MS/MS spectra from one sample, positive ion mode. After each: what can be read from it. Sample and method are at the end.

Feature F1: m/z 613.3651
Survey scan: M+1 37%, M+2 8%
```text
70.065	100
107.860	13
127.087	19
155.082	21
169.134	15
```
By mass alone: 155.082 C7H11N2O2+, 127.087 C6H11N2O+, 70.065 C4H8N+. Eluted at 441 s. CE 50.

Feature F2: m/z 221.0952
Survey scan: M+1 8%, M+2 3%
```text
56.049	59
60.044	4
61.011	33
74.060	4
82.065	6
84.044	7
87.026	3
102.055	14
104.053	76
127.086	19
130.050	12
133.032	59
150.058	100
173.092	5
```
Likely Alanyl-methionine, CSCCC(NC(=O)C(C)N)C(=O)O or a close isomer (C8H16N2O3S, [M+H]+). (p = 0.75). Eluted at 441 s. CE 50.
Peaks:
- m/z 56.049 C3H6N+
- m/z 61.011 C2H5S+
- m/z 74.060 C3H8NO+
- m/z 82.065 C5H8N+
- m/z 84.044 C4H6NO+
- m/z 102.055 C4H8NO2+
- m/z 104.053 C4H10NS+
- m/z 127.086 C6H11N2O+ (C2H6O2S lost)
- m/z 130.050 C5H8NO3+ (C3H9NS lost)
- m/z 133.032 C5H9O2S+ (C3H8N2O lost)
- m/z 150.058 C5H12NO2S+ (C3H5NO lost)
- m/z 173.092 C7H13N2O3+ (CH4S lost)
Candidates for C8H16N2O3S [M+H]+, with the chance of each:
- Alanyl-methionine, CSCCC(NC(=O)C(C)N)C(=O)O (0.75)
- none of these (0.25)

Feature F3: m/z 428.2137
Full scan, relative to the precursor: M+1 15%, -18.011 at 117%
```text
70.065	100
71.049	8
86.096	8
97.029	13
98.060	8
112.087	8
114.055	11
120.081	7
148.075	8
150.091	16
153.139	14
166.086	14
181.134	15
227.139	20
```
Candidate ion formulas, none certain: C18H30N5O7+ (score 0.34, explains 86%). By mass alone: 166.086 C9H12NO2+, 150.091 C9H12NO+, 148.075 C9H10NO+, 120.081 C8H10N+, 112.087 C5H10N3+, 98.060 C5H8NO+, 97.029 C5H5O2+, 86.096 C5H12N+, 71.049 C4H7O+, 70.065 C4H8N+. Eluted at 442 s. CE 50.

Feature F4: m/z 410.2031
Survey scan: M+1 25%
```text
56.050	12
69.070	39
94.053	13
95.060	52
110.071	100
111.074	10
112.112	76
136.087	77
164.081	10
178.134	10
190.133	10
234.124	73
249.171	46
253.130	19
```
Candidate ion formulas, none certain: C18H28N5O6+ (score 0.48, explains 88%). By mass alone: 136.087 C7H10N3+, 112.112 C7H14N+, 110.071 C5H8N3+, 95.060 C5H7N2+, 69.070 C5H9+, 56.050 C3H6N+. Eluted at 442 s. CE 50.

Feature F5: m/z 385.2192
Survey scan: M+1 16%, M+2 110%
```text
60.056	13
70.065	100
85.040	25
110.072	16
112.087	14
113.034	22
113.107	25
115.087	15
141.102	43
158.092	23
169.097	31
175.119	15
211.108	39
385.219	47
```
Tentative composition C16H29N6O5+. (p = 0.53). Eluted at 442 s. CE 50.
Peaks:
- m/z 70.065 C4H8N+
- m/z 85.040 C3H5N2O+
- m/z 110.072 C5H8N3+
- m/z 112.087 C5H10N3+
- m/z 113.034 C4H5N2O2+
- m/z 113.107 C6H13N2+
- m/z 115.087 C5H11N2O+
- m/z 141.102 C7H13N2O+
- m/z 158.092 C6H12N3O2+
- m/z 169.097 C8H13N2O2+
- m/z 175.119 C6H15N4O2+
- m/z 211.108 C10H15N2O3+
- m/z 385.219 C16H29N6O5+ (precursor)

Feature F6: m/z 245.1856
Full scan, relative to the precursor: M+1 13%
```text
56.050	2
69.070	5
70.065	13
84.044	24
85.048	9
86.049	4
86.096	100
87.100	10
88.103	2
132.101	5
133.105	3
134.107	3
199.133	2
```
Likely Leucylleucine, CC(C)CC(N)C(=O)NC(CC(C)C)C(=O)O or a close isomer (C12H24N2O3, [M+H]+). Likely class: Carboxylic acids and derivatives. (p = 0.79). Eluted at 442 s. CE 50.
Peaks:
- m/z 69.070 C5H9+
- m/z 70.065 C4H8N+
- m/z 84.044 C4H6NO+
- m/z 86.096 C5H12N+
- m/z 132.101 C6H14NO2+
Candidates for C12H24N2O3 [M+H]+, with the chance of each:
- Leucylleucine, CC(C)CC(N)C(=O)NC(CC(C)C)C(=O)O (0.23)
- H-Leu-Ile-OH, CCC(C)C(NC(=O)C(N)CC(C)C)C(=O)O (0.11)
- H-Ile-Leu-OH, CCC(C)C(N)C(=O)NC(CC(C)C)C(=O)O (0.06)
- Isoleucylisoleucine, CCC(C)C(N)C(=O)NC(C(=O)O)C(C)CC (0.03)
- none of these (0.57)

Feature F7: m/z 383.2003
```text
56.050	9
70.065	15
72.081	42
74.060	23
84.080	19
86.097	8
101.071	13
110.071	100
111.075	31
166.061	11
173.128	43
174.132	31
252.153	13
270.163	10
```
Ion C18H28N3O6+, likely [M+H]+ of C18H27N3O6; structure open. The selected precursor is its M+1 isotope peak. (p = 0.93) The spectrum may be mixed. Eluted at 444 s. CE 50.

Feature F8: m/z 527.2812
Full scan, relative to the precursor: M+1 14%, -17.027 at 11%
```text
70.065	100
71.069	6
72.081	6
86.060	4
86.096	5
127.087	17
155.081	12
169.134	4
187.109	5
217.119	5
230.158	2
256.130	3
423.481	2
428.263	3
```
Tentative composition C23H39N6O8+. Likely class: Polypeptides. (p = 0.70). Eluted at 444 s. CE 50.
Peaks:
- m/z 70.065 C4H8N+
- m/z 72.081 C4H10N+
- m/z 86.060 C4H8NO+
- m/z 86.096 C5H12N+
- m/z 127.087 C6H11N2O+
- m/z 155.081 C7H11N2O2+
- m/z 187.109 C8H15N2O3+
- m/z 217.119 C10H13N6+

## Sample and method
Organism or sample type: Escherichia coli
MS platform: Thermo Orbitrap Exploris 240
Dose: 4x MIC
Strain: clinical isolate
Material: culture supernatant
Time: 4 h
Dataset: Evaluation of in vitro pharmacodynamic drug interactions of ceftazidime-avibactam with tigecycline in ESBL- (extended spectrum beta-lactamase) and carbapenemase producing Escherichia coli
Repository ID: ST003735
